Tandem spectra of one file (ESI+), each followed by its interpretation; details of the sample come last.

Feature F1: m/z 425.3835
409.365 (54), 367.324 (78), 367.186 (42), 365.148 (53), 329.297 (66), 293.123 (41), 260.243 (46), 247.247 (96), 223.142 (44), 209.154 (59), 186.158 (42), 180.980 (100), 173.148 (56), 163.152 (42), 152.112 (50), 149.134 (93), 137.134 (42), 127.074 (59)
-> By mass alone: 149.134 C11H17+, 137.134 C10H17+. No formula scored well. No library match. Retention time: 8.9 min.

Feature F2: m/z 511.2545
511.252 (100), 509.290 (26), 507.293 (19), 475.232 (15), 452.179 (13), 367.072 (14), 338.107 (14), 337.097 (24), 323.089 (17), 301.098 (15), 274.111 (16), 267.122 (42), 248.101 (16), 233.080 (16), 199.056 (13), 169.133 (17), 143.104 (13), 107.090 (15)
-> Precursor loses 2 H2O to 475.232, C3H9N to 452.179. No formula scored well. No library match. Retention time: 4.4 min.

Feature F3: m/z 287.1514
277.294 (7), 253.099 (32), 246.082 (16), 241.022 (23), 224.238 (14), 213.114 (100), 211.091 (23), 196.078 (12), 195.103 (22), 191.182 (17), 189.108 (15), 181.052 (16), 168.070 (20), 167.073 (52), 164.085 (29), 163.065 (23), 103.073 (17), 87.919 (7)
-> Ion formula probably C14H23O6+. This scan alone may not settle the call. Much of the strong signal is not assigned to this ion. Retention time: 2.4 min.

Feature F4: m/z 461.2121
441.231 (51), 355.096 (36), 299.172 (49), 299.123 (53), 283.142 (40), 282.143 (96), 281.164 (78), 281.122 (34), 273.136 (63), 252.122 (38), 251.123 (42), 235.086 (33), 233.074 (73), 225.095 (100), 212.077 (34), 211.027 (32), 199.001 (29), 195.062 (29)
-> No formula scored well. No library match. Retention time: 3.8 min.

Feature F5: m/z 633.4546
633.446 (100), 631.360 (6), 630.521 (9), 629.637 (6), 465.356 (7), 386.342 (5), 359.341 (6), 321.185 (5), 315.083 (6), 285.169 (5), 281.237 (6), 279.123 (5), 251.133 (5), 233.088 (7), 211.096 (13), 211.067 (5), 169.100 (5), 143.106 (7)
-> Ion formula probably C39H62NaO5+. Another ion of the same compound would help confirm this. Retention time: 8.8 min.

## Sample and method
Organism: Homo sapiens
Instrument: maXis
Preparation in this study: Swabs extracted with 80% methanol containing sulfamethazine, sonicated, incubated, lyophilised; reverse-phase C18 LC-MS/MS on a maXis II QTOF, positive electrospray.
Material: skin swab
Method: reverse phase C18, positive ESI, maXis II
Treatment: decomposition of donor body outdoors
Clinical group: deceased
Extract: 80% methanol
Project: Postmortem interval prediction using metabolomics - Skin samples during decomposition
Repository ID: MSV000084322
